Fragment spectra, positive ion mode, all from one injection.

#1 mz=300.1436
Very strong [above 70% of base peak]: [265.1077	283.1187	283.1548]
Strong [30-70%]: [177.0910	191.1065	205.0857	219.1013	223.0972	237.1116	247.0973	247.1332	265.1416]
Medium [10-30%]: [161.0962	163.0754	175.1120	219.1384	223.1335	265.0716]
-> Ion C14H22NO6+, likely [M+NH4]+ of C14H18O6; structure open. RT 3.1 min.
Annotated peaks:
161.0962: C11H13O+ (C3H9NO5 lost)
163.0754: C10H11O2+ (C4H11NO4 lost)
175.1120: C12H15O+ (C2H7NO5 lost)
177.0910: C11H13O2+ (C3H9NO4 lost)
191.1065: C12H15O2+ (C2H7NO4 lost)
205.0857: C12H13O3+ (C2H9NO3 lost)
219.1013: C13H15O3+ (CH7NO3 lost)
223.0972: C12H15O4+ (C2H7NO2 lost)
223.1335: C13H19O3+ (CH3NO3 lost)
247.0973: C14H15O4+ (2 H2O + NH3 lost)
265.1077: C14H17O5+ (H2O + NH3 lost)
283.1187: C14H19O6+ (NH3 lost)

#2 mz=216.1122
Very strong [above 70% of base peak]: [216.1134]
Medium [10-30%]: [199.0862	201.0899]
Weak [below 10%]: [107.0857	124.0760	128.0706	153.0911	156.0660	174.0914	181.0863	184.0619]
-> [M+H]+ of C12H13N3O; best candidate, uncertain: COc1ccc2c(c1)cc1n2CCN=C1N. RT 3.3 min.
Annotated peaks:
107.0857: C8H11+ (C4H3N3O lost)
124.0760: C7H10NO+ (C5H4N2 lost)
153.0911: C7H11N3O+•
174.0914: C11H12NO+ (CH2N2 lost)
199.0862: C12H11N2O+ (NH3 lost)
201.0899: C11H11N3O+•
216.1134: C12H14N3O+ precursor
Candidates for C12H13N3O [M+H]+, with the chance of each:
COc1ccc2c(c1)cc1n2CCN=C1N: 57%
not listed: 43%

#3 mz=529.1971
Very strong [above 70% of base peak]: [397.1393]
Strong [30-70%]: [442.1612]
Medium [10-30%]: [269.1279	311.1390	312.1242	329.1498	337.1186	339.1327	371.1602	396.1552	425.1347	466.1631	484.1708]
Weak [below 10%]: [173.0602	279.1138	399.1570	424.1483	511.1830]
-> No annotation. RT 3.4 min.

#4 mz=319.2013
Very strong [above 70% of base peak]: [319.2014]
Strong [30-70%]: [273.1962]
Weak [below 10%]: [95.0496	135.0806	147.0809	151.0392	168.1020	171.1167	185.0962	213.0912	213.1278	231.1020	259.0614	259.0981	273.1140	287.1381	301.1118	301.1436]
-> Mass differences fit CH2O2 to 273.1962. Ranked ion formulas (unconfirmed): C18H27N2O3+ (57% of fragment height). The first would be C18H26N2O3 as [M+H]+. If C18H27N2O3+: main product ions: 273.1962 C17H25N2O+, 231.1020 C14H15O3+, 213.1278 C15H17O+, 185.0962 C13H13O+, 171.1167 C13H15+, 168.1020 C9H14NO2+, 151.0392 C8H7O3+, 147.0809 C10H11O+, 135.0806 C9H11O+, 95.0496 C6H7O+. RT 3.5 min.

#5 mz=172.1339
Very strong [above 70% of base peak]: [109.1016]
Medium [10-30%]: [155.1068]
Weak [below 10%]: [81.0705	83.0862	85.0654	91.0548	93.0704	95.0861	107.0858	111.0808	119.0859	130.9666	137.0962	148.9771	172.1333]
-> Ion C9H18NO2+, likely [M+NH4]+ of C9H14O2; structure open. RT 3.9 min.
Annotated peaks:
81.0705: C6H9+ (C3H9NO2 lost)
83.0862: C6H11+ (C3H7NO2 lost)
95.0861: C7H11+ (C2H7NO2 lost)
109.1016: C8H13+ (CH5NO2 lost)
119.0859: C9H11+ (2 H2O + NH3 lost)
137.0962: C9H13O+ (H2O + NH3 lost)
155.1068: C9H15O2+ (NH3 lost)
172.1333: C9H18NO2+ precursor

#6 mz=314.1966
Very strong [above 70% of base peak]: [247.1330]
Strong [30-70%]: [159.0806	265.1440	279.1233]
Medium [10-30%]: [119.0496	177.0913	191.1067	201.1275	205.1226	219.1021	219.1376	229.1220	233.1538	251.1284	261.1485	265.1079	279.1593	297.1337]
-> Best ion formula, uncertain: C16H28NO5+. RT 4.1 min.
Annotated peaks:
119.0496: C8H7O+ (C8H21NO4 lost)
159.0806: C11H11O+ (C5H17NO4 lost)
201.1275: C14H17O+ (C2H11NO4 lost)
205.1226: C13H17O2+ (C3H11NO3 lost)
219.1021: C13H15O3+ (C3H13NO2 lost)
219.1376: C14H19O2+ (C2H9NO3 lost)
229.1220: C15H17O2+ (CH11NO3 lost)
233.1538: C15H21O2+ (CH7NO3 lost)
247.1330: C15H19O3+ (CH9NO2 lost)
251.1284: C14H19O4+ (C2H9NO lost)
261.1485: C16H21O3+ (2 H2O + NH3 lost)
265.1440: C15H21O4+ (CH7NO lost)
279.1593: C16H23O4+ (H2O + NH3 lost)

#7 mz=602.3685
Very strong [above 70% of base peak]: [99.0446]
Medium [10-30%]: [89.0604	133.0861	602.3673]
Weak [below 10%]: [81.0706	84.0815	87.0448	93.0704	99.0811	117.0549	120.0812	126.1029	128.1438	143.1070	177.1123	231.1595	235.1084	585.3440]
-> Fragments with one fitting formula: 117.0549 C5H9O3+, 99.0811 C6H11O+, 99.0446 C5H7O2+, 89.0604 C4H9O2+, 84.0815 C5H10N+. Commonly read as 89.0604 (polyethylene glycol unit), though other structures fit. Ranked ion formulas (unconfirmed): C29H52N3O10+ (100% of fragment height). RT 4.1 min.

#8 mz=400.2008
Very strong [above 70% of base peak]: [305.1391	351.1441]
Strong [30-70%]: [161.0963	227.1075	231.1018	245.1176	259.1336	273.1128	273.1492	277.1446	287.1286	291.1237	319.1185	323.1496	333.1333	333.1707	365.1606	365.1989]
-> No annotation. RT 4.5 min.

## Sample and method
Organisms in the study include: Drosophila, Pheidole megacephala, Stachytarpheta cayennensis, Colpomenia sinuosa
MS platform: Q Exactive
Sample: method: C18 reverse phase, positive mode, Q Exactive; extract: methanol (100%); material: seawater dissolved organic matter; latitude and longitude as deposited: 21.64 N, 158.06 W
Dataset: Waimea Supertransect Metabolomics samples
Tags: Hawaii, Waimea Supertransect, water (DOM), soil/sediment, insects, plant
